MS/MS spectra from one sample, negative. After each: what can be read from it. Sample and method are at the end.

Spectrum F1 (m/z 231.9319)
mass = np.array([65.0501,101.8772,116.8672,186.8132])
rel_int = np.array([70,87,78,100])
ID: Reads as inorganic or metal-containing ion. (p = 0.65). RT = 20.4 min CE 53.

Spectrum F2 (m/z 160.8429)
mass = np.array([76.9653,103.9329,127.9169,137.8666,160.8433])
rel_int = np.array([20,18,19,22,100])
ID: Reads as inorganic or metal-containing ion. (p = 0.65). RT = 20.6 min CE 53.

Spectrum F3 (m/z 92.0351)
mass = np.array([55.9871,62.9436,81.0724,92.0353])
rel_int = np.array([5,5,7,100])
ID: Best ion formula, uncertain: C2H6NO3-. RT = 21.1 min CE 53.

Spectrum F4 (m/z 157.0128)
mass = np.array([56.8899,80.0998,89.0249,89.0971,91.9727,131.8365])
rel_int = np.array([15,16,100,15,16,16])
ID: No annotation. RT = 21.3 min CE 53.

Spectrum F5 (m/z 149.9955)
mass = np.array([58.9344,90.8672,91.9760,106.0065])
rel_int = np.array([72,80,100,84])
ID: Reads as inorganic or metal-containing ion. (p = 0.65). RT = 22.2 min CE 53.

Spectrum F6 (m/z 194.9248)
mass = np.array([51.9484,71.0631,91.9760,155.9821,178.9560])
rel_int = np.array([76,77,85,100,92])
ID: Reads as inorganic or metal-containing ion. (p = 0.65). RT = 22.2 min CE 53.

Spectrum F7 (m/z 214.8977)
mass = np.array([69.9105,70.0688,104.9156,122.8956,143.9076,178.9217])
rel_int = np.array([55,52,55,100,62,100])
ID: Reads as inorganic or metal-containing ion. (p = 0.65). RT = 23.3 min CE 53.

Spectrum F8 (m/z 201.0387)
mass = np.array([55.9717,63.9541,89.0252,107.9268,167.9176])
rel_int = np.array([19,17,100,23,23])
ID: Reads as inorganic or metal-containing ion. (p = 0.65). RT = 23.7 min CE 53.

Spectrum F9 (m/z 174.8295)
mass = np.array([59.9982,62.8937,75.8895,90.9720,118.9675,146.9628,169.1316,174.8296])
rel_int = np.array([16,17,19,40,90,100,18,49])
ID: Reads as inorganic or metal-containing ion. (p = 0.80) The spectrum may be mixed. RT = 23.7 min CE 53.

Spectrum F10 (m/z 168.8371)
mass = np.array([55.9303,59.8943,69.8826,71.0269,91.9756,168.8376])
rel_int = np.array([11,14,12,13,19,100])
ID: Reads as inorganic or metal-containing ion. (p = 0.65). RT = 23.9 min CE 53.

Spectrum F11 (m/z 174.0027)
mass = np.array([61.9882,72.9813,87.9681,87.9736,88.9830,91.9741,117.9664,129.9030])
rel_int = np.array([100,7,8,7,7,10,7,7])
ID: Reads as inorganic or metal-containing ion. (p = 0.65). RT = 24.4 min CE 53.

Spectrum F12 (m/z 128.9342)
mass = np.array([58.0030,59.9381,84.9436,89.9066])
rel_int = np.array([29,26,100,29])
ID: Reads as inorganic or metal-containing ion. (p = 0.65) The spectrum may be mixed. RT = 24.8 min CE 53.

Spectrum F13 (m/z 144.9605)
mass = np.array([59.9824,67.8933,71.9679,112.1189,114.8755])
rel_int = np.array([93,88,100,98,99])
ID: Reads as inorganic or metal-containing ion. (p = 0.65). RT = 24.9 min CE 53.

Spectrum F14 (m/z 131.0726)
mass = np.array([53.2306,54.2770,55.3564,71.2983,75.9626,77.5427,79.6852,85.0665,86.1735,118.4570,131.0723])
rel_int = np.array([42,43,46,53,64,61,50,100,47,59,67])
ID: Best ion formula, uncertain: C6H11O3-. Some main peaks are unassigned, so the spectrum may be mixed. RT = 26.2 min CE 53.

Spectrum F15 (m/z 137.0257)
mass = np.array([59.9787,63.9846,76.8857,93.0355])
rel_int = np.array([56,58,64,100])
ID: Reads as inorganic or metal-containing ion. (p = 0.65) The spectrum may be mixed. RT = 29.3 min CE 53.

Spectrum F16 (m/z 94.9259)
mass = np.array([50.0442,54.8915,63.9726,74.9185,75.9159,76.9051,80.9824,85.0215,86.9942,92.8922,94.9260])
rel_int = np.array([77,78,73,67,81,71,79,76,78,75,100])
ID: Reads as inorganic or metal-containing ion. (p = 0.65). RT = 30.3 min CE 53.

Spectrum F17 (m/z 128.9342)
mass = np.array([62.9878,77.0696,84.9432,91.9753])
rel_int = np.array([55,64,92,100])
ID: Reads as inorganic or metal-containing ion. (p = 0.65). RT = 31.5 min CE 53.

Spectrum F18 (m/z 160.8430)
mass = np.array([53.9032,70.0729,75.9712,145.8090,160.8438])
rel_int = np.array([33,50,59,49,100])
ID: Reads as inorganic or metal-containing ion. (p = 0.65). RT = 31.5 min CE 53.

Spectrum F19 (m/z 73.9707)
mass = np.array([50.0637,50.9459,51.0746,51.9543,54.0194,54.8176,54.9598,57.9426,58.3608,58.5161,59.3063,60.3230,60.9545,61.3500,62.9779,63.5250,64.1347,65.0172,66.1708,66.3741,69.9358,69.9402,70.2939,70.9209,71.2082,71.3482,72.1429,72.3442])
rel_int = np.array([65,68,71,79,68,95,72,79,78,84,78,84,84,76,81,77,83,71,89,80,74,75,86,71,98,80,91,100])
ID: Reads as inorganic or metal-containing ion. (p = 0.65). RT = 32.1 min CE 53.

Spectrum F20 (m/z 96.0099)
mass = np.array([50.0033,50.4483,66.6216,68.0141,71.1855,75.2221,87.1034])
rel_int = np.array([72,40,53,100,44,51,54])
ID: Best ion formula, uncertain: C4H2NO2-. Some main peaks are unassigned, so the spectrum may be mixed. RT = 32.2 min CE 53.

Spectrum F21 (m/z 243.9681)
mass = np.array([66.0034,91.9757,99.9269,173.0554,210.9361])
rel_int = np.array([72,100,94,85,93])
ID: Reads as inorganic or metal-containing ion. (p = 0.65). RT = 32.6 min CE 53.

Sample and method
Species: Rattus norvegicus
MS platform: Thermo Q Exactive Orbitrap
Study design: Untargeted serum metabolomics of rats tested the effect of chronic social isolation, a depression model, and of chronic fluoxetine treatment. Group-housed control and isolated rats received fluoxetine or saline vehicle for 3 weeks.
Sample: treatment: fluoxetine; health: chronic social isolation (depression model); dose: 15 mg/kg/day; time: 3 weeks treatment; material: serum
Project: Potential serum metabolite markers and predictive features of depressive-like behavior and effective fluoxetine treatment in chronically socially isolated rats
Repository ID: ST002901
